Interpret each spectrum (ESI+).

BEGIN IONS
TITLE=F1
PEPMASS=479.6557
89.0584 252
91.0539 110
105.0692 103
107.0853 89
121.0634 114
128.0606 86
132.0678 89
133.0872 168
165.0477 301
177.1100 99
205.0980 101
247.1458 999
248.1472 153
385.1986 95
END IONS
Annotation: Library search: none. No formula scored well. Fragments with one fitting formula: 107.0853 C8H11+, 91.0539 C7H7+. Elutes at 5.9 min.

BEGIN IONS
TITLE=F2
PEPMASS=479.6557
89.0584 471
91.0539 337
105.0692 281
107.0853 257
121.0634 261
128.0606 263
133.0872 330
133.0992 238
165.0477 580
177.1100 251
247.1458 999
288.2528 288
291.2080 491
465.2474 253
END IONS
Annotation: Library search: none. No formula scored well. Fragments with one fitting formula: 107.0853 C8H11+, 91.0539 C7H7+. Elutes at 5.9 min.

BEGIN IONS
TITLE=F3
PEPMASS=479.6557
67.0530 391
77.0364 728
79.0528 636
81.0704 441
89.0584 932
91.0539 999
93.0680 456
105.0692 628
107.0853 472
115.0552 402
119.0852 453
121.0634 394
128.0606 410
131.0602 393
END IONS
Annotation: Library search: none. No formula scored well. Fragments with one fitting formula: 131.0602 C8H7N2+, 119.0852 C9H11+, 107.0853 C8H11+, 91.0539 C7H7+, 81.0704 C6H9+. Elutes at 5.9 min.

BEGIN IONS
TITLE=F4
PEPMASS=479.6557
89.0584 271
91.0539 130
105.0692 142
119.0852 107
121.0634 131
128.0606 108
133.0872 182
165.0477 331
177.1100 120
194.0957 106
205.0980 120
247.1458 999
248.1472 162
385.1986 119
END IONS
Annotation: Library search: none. No formula scored well. Fragments with one fitting formula: 119.0852 C9H11+, 91.0539 C7H7+. Elutes at 5.9 min.

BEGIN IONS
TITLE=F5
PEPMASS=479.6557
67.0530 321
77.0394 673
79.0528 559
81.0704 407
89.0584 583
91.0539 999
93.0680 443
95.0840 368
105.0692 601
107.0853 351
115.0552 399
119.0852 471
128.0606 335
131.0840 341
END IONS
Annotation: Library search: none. No formula scored well. Fragments with one fitting formula: 119.0852 C9H11+, 107.0853 C8H11+, 91.0539 C7H7+, 81.0704 C6H9+. Elutes at 6.0 min.

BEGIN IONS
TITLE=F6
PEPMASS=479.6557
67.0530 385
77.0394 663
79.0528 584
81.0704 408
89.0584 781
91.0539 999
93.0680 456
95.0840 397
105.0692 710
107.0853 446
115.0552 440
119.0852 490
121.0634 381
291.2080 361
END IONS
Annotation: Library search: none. No formula scored well. Fragments with one fitting formula: 119.0852 C9H11+, 107.0853 C8H11+, 91.0539 C7H7+, 81.0704 C6H9+. Elutes at 6.0 min.

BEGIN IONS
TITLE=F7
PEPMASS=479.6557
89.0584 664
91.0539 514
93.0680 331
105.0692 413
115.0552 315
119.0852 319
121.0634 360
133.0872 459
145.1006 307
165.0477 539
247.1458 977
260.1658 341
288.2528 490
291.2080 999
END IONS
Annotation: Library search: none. No formula scored well. Fragments with one fitting formula: 119.0852 C9H11+, 91.0539 C7H7+. Elutes at 6.0 min.

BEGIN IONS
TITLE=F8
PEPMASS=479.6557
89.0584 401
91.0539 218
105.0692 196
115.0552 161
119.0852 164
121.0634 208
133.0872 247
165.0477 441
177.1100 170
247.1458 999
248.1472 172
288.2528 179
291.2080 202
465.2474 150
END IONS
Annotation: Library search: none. No formula scored well. Fragments with one fitting formula: 119.0852 C9H11+, 91.0539 C7H7+. Elutes at 5.9 min.

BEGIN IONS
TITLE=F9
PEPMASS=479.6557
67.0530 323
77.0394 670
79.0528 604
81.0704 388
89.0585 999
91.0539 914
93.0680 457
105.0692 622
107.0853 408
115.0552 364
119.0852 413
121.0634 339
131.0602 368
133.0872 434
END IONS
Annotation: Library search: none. No formula scored well. Fragments with one fitting formula: 131.0602 C8H7N2+, 119.0852 C9H11+, 107.0853 C8H11+, 91.0539 C7H7+, 81.0704 C6H9+. Elutes at 5.9 min.

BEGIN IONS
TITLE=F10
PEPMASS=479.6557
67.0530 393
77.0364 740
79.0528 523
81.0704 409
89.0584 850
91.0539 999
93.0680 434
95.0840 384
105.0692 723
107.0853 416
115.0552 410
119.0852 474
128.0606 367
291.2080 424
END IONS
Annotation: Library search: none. No formula scored well. Fragments with one fitting formula: 119.0852 C9H11+, 107.0853 C8H11+, 91.0539 C7H7+, 81.0704 C6H9+. Elutes at 6.0 min.

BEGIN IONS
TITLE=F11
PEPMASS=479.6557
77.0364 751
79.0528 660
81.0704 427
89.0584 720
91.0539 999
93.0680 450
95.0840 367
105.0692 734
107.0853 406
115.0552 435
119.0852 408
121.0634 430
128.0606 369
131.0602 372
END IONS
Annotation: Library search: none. No formula scored well. Fragments with one fitting formula: 131.0602 C8H7N2+, 119.0852 C9H11+, 107.0853 C8H11+, 91.0539 C7H7+, 81.0704 C6H9+. Elutes at 5.9 min.

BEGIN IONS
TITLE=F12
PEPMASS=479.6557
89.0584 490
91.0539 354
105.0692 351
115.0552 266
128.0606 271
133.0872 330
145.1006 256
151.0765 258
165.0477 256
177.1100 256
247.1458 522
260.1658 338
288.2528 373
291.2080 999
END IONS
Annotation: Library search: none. No formula scored well. Fragments with one fitting formula: 91.0539 C7H7+. Elutes at 6.0 min.

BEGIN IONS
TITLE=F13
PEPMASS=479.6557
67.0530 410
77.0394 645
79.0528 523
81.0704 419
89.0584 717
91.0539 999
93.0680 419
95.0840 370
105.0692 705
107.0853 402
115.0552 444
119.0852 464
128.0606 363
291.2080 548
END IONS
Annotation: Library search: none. No formula scored well. Fragments with one fitting formula: 119.0852 C9H11+, 107.0853 C8H11+, 91.0539 C7H7+, 81.0704 C6H9+. Elutes at 6.0 min.

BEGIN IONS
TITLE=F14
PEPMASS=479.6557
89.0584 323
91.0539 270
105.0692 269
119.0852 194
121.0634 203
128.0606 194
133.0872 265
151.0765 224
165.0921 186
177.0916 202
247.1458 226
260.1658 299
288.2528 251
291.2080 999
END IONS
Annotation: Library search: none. No formula scored well. Fragments with one fitting formula: 119.0852 C9H11+, 91.0539 C7H7+. Elutes at 6.0 min.

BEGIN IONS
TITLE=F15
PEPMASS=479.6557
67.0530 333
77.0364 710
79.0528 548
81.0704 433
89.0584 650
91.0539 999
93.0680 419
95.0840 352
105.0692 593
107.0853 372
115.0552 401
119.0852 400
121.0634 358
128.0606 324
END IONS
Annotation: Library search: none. No formula scored well. Fragments with one fitting formula: 119.0852 C9H11+, 107.0853 C8H11+, 91.0539 C7H7+, 81.0704 C6H9+. Elutes at 5.9 min.

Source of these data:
Species named by the depositors: Water
Preparation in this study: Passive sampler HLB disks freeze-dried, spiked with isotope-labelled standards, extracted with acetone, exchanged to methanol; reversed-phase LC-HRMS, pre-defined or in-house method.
Method: in-house method, reversed-phase LC-HRMS
Material: river water passive sampler extract
